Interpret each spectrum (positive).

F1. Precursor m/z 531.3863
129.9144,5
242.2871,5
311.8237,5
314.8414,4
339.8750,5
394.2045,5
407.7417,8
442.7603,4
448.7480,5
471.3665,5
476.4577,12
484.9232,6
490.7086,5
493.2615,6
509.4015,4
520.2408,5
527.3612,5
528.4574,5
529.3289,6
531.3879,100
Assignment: Tentative composition C27H56NaO8+. Another ion of the same compound would help confirm this. Observed at 6.8 min.

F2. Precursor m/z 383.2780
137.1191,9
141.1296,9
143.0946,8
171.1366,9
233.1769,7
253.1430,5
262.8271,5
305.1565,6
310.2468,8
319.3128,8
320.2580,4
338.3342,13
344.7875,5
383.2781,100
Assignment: Tentative composition C22H39O5+. A better scan would help confirm this. Observed at 7.3 min.

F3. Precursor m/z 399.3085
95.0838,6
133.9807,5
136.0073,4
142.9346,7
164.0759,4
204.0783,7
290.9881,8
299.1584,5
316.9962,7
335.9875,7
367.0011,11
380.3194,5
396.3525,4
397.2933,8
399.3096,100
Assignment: Tentative composition C21H44NaO5+. Another ion of the same compound would help confirm this. Observed at 6.6 min.

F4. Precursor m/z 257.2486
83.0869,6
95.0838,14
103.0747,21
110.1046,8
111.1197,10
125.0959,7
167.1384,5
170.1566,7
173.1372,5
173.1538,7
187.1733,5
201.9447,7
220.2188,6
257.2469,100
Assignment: The ion is C16H33O2+. A better scan would help confirm this. Observed at 7.6 min.

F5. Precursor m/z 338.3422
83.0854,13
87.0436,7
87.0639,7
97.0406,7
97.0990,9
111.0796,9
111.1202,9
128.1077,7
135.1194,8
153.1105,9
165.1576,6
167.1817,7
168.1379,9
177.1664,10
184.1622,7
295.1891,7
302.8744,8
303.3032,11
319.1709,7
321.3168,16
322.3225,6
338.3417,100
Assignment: Tentative composition C22H44NO+. Observed at 7.1 min.

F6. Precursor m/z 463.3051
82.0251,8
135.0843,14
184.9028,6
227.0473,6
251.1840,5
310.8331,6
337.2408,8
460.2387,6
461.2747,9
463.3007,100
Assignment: Tentative composition C25H44NaO6+. Another ion of the same compound would help confirm this. Observed at 6.4 min.

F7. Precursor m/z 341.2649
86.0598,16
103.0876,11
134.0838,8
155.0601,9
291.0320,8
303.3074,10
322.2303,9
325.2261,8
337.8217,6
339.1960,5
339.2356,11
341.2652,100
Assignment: Tentative composition C18H38NaO4+. Another ion of the same compound would help confirm this. Observed at 6.6 min.

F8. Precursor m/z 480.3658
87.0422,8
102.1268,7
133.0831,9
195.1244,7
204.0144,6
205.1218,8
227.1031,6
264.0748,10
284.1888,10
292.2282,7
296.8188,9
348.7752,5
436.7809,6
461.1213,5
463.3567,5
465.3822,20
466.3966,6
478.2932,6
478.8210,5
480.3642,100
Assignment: Tentative composition C26H51NNaO5+. Another ion of the same compound would help confirm this. Observed at 6.8 min.

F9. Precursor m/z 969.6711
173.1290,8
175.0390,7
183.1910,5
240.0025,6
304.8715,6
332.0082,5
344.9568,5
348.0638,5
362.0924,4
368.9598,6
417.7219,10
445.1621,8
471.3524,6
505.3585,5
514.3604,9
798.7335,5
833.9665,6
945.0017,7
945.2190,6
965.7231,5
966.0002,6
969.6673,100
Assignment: The ion is C48H98NaO17+. Another ion of the same compound would help confirm this. Observed at 6.5 min.

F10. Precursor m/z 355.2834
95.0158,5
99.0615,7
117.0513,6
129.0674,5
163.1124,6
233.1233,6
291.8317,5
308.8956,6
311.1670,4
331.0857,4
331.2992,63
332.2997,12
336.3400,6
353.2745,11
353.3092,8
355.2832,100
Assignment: The ion is C21H39O4+. A better scan would help confirm this. Observed at 6.7 min.

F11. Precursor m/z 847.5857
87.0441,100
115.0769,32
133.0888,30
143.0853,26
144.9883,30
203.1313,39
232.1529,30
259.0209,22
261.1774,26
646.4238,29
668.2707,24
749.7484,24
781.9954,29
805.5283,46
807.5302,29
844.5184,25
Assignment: Tentative composition C42H85O16+. The selected precursor is its M+2 isotope peak. Observed at 6.9 min.

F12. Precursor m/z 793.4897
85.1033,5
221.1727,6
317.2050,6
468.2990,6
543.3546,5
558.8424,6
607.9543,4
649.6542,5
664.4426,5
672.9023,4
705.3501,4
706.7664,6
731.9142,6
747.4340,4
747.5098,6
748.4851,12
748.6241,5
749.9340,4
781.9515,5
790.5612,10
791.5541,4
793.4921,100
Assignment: Tentative composition C38H74NaO15+. Another ion of the same compound would help confirm this. Observed at 6.6 min.

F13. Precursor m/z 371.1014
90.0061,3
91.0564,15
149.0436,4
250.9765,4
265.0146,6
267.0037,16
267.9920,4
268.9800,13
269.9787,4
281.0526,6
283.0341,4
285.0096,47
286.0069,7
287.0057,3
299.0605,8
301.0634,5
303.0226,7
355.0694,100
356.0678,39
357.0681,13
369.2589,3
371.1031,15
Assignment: Reads as siloxane background ion. Observed at 7.6 min.

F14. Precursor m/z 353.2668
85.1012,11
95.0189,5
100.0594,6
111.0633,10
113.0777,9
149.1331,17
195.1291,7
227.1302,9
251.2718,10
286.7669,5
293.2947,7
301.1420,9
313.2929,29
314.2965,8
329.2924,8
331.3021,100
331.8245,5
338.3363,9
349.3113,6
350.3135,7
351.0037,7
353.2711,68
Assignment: Small ions: 149.1331 C11H17+, 85.1012 C6H13+. Observed at 7.1 min.

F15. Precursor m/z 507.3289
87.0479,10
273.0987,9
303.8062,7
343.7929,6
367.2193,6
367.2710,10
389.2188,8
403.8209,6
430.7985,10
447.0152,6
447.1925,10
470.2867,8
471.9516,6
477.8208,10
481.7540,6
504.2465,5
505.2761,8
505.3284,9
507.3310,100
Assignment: The ion is C27H48NaO7+. A better scan would help confirm this. Observed at 6.4 min.

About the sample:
Mass spectrometer: maXis
Study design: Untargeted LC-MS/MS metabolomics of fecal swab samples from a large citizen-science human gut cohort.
Run type: blank
Project: AmericanGut3K dataset
Accession: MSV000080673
